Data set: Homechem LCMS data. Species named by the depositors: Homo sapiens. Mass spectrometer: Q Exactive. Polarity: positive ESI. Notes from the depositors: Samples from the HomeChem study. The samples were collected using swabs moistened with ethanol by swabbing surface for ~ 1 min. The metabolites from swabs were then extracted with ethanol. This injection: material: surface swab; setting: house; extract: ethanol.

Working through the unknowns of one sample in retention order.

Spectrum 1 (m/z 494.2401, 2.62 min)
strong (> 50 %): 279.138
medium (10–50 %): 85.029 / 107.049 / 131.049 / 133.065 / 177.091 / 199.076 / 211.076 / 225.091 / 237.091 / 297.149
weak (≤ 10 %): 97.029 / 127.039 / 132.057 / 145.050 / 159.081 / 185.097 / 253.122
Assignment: Ion C25H36NO9+, likely [M+NH4]+ of C25H32O9; structure open. Likely class: Lignan glycosides.
Ranked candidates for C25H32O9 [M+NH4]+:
- OCC1OC(Oc2ccc3cc2Oc2ccc(cc2)CCC(O)CC(O)CC3)C(O)C(O)C1O (in silico) 0.10
- something else 0.90
Peaks:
- m/z 85.029 C4H5O2+
- m/z 97.029 C5H5O2+
- m/z 107.049 C7H7O+
- m/z 127.039 C6H7O3+
- m/z 131.049 C9H7O+
- m/z 133.065 C9H9O+
- m/z 145.050 C6H9O4+
- m/z 159.081 C11H11O+
- m/z 177.091 C11H13O2+
- m/z 199.076 C13H11O2+
- m/z 211.076 C14H11O2+
- m/z 225.091 C15H13O2+
- m/z 237.091 C16H13O2+
- m/z 253.122 C17H17O2+
- m/z 297.149 C19H21O3+ (C6H15NO6 lost)

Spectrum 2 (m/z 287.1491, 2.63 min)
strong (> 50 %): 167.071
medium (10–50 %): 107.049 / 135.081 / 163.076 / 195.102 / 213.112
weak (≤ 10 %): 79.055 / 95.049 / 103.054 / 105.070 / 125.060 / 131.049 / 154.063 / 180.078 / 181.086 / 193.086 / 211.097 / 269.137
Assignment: [M+H]+ of C14H22O6; best candidate, uncertain: COc1cc(CCCO)cc(OC)c1OC(CO)CO. Likely class: Benzene and substituted derivatives.
Ranked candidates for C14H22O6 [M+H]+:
- COc1cc(CCCO)cc(OC)c1OC(CO)CO 0.68
- something else 0.32
Peaks:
- m/z 107.049 C7H7O+ (C7H16O5 lost)
- m/z 135.081 C9H11O+ (C5H12O5 lost)
- m/z 167.071 C9H11O3+ (C5H12O3 lost)
- m/z 193.086 C11H13O3+ (C3H10O3 lost)
- m/z 195.102 C11H15O3+ (C3H8O3 lost)
- m/z 211.097 C11H15O4+ (C3H8O2 lost)
- m/z 213.112 C11H17O4+ (C3H6O2 lost)

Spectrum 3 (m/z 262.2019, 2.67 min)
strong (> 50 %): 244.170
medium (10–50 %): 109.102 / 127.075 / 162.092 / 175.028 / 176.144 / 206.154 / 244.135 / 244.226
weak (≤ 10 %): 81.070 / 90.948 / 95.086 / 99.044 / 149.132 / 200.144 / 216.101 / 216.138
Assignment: Tentative composition C13H28NO4+. A better scan would help confirm this.

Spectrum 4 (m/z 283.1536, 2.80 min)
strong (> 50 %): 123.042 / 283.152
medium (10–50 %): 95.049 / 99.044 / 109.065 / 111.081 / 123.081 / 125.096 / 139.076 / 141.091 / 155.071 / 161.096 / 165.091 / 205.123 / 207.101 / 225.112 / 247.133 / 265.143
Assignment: Neutral losses: H2O to 265.143, 2 H2O to 247.133. Small ions: 155.071 C8H11O3+, 141.091 C8H13O2+, 125.096 C8H13O+, 123.081 C8H11O+, 111.081 C7H11O+, 109.065 C7H9O+, 99.044 C5H7O2+, 95.049 C6H7O+. No confident formula. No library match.

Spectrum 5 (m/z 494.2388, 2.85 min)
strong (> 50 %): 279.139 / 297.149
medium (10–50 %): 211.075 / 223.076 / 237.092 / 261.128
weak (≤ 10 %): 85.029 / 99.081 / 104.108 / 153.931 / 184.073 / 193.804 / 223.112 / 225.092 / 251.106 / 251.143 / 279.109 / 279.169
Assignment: The ion is C25H36NO9+.
Peaks:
- m/z 85.029 C4H5O2+
- m/z 211.075 C14H11O2+
- m/z 223.076 C15H11O2+
- m/z 223.112 C16H15O+
- m/z 225.092 C15H13O2+
- m/z 237.092 C16H13O2+
- m/z 251.143 C18H19O+
- m/z 261.128 C19H17O+
- m/z 279.109 C11H19O8+
- m/z 297.149 C19H21O3+ (C6H15NO6 lost)

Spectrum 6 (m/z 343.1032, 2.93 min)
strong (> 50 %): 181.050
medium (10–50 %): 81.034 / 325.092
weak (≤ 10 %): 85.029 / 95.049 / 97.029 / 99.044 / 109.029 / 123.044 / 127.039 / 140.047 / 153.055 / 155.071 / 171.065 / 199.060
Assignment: [M+H-H2O]+ of C15H20O10; a weak lead is COc1cc(C(=O)OCC2OC(O)C(O)C(O)C2O)cc(OC)c1O or something close to it. Likely class: Tannins.
Ranked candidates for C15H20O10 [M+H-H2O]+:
- COc1cc(C(=O)OCC2OC(O)C(O)C(O)C2O)cc(OC)c1O 0.59
- Benzoic acid + 1O, 2MeO, O-Hex, COc1cc(C(=O)OC2OC(CO)C(O)C(O)C2O)cc(OC)c1O 0.05
- something else 0.36
Peaks:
- m/z 81.034 C5H5O+
- m/z 85.029 C4H5O2+
- m/z 109.029 C6H5O2+
- m/z 155.071 C8H11O3+ (C7H8O6 lost)
- m/z 181.050 C9H9O4+ (C6H10O5 lost)
- m/z 325.092 C15H17O8+ (H2O lost)

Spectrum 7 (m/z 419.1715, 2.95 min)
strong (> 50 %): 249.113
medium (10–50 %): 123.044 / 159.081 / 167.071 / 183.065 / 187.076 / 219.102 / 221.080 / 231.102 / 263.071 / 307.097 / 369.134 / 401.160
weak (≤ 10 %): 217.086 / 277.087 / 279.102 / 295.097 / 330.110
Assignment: Ion C22H27O8+, likely [M+H]+ of C22H26O8; structure open.
Ranked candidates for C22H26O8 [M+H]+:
- syringaresinol, COc1cc(C2OCC3C(c4cc(OC)c(O)c(OC)c4)OCC23)cc(OC)c1O 0.08
- COc1cc2c(c(OC)c1O)C1c3c(cc(OC)c(O)c3OC)OCC(C2)C1CO 0.06
- something else 0.86
Peaks:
- m/z 123.044 C7H7O2+
- m/z 159.081 C11H11O+
- m/z 167.071 C9H11O3+
- m/z 183.065 C9H11O4+
- m/z 187.076 C12H11O2+
- m/z 217.086 C13H13O3+
- m/z 219.102 C13H15O3+
- m/z 231.102 C14H15O3+ (C8H12O5 lost)
- m/z 249.113 C14H17O4+ (C8H10O4 lost)
- m/z 307.097 C19H15O4+ (C3H12O4 lost)
- m/z 369.134 C21H21O6+ (CH6O2 lost)
- m/z 401.160 C22H25O7+ (H2O lost)

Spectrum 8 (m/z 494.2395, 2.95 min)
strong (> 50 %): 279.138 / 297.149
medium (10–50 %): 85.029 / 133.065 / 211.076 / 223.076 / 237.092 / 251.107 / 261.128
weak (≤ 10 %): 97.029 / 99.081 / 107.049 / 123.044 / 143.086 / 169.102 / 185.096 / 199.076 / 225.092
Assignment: Ion C25H36NO9+, likely [M+NH4]+ of C25H32O9; structure open.
Peaks:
- m/z 85.029 C4H5O2+
- m/z 97.029 C5H5O2+
- m/z 99.081 C6H11O+
- m/z 107.049 C7H7O+
- m/z 123.044 C7H7O2+
- m/z 133.065 C9H9O+
- m/z 143.086 C11H11+
- m/z 169.102 C13H13+
- m/z 185.096 C13H13O+
- m/z 199.076 C13H11O2+
- m/z 211.076 C14H11O2+
- m/z 223.076 C15H11O2+
- m/z 225.092 C15H13O2+
- m/z 237.092 C16H13O2+
- m/z 251.107 C17H15O2+
- m/z 261.128 C19H17O+
- m/z 297.149 C19H21O3+ (C6H15NO6 lost)
